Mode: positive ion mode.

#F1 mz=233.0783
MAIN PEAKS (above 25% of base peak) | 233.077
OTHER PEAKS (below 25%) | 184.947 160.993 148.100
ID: Tentative composition C11H14NaO4+. A better scan would help confirm this. RT = 5.9 min

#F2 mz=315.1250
MAIN PEAKS (above 25% of base peak) | 252.088 149.061 [C9H9O2+] 107.088 88.051
OTHER PEAKS (below 25%) | 313.201 295.245 295.029 255.011 211.073 150.910 150.067 142.018 105.035 [C7H5O+]
ID: [M+H]+ of C18H18O5; best candidate, uncertain: Diethylene glycol dibenzoate, O=C(OCCOCCOC(=O)c1ccccc1)c1ccccc1. RT = 5.9 min.
Candidates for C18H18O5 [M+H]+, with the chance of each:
Diethylene glycol dibenzoate, O=C(OCCOCCOC(=O)c1ccccc1)c1ccccc1 0.56
other 0.44

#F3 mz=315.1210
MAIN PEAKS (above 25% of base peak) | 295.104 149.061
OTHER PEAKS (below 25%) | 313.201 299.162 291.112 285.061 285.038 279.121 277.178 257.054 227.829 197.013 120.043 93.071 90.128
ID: Tentative composition C18H19O5+. A better scan would help confirm this. RT = 6.0 min

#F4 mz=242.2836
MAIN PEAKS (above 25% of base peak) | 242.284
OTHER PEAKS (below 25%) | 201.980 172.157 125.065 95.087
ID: Tentative composition C16H36N+. RT = 6.0 min

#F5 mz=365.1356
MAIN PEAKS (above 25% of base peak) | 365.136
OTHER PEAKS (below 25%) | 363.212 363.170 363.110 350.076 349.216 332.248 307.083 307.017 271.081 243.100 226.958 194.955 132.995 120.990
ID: Composition C20H22NaO5+; not identified further. This ion alone may not settle the call. RT = 6.0 min

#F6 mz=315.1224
MAIN PEAKS (above 25% of base peak) | 149.060 [C9H9O2+] 105.034 [C7H5O+ benzoyl]
OTHER PEAKS (below 25%) | 292.018 280.242 272.840 233.155 207.020 165.927 151.063 150.057 110.105 97.064 [C6H9O+]
ID: [M+H]+ of C18H18O5, probably Diethylene glycol dibenzoate, O=C(OCCOCCOC(=O)c1ccccc1)c1ccccc1. RT = 6.5 min.
Candidates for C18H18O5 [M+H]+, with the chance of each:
Diethylene glycol dibenzoate, O=C(OCCOCCOC(=O)c1ccccc1)c1ccccc1 0.81
other 0.19

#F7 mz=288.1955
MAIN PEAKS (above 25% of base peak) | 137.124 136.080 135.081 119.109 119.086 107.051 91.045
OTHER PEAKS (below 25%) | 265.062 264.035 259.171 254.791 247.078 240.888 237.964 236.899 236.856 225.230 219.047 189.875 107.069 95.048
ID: Composition C18H26NO2+; not identified further. Much of the strong signal is not assigned to this ion. RT = 6.9 min

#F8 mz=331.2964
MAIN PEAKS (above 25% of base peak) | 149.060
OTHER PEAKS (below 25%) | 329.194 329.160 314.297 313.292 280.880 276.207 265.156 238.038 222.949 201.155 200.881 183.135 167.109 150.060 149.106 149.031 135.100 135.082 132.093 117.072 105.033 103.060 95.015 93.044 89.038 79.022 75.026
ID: Tentative composition C18H39N2O3+. This ion alone may not settle the call. RT = 7.0 min

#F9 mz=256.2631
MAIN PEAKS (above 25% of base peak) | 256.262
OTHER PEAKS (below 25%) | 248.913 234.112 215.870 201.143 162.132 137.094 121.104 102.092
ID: Tentative composition C16H34NO+. A better scan would help confirm this. RT = 7.1 min

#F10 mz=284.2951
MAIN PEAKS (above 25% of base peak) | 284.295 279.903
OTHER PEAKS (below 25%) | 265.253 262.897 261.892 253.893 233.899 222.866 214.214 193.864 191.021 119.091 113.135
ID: Tentative composition C18H38NO+. RT = 7.7 min

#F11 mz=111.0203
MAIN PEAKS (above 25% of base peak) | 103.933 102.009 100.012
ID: Tentative composition C2H8O3P+. Much of the strong signal is not assigned to this ion. RT = 7.8 min

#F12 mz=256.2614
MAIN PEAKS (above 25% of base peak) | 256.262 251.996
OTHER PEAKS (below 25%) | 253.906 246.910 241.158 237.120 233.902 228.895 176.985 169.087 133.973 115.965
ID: Tentative composition C16H34NO+. A better scan would help confirm this. Much of the strong signal is not assigned to this ion. RT = 7.9 min

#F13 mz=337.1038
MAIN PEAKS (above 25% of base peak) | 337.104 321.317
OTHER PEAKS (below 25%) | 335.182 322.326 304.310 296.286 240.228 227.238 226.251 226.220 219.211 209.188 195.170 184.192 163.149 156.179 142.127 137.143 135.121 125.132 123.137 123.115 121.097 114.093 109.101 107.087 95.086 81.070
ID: Tentative composition C18H18NaO5+. This spectrum alone may not be enough to confirm it. RT = 8.4 min

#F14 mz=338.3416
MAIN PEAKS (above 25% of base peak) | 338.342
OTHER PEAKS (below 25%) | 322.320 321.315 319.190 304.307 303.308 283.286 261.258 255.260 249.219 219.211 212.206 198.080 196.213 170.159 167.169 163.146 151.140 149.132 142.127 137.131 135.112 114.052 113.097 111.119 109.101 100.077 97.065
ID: Likely the lipid FA 22:1 amide (C22H43NO, [M+H]+). RT = 8.4 min

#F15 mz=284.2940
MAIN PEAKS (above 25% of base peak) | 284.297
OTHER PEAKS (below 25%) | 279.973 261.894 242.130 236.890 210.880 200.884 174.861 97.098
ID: Tentative composition C18H38NO+. RT = 8.5 min

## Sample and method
Source given for the study: Homo sapiens
MS platform: maXis
Time: Week 11
Material: shirt swab
Method: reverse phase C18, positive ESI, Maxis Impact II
Dataset: Lululemon clothes study
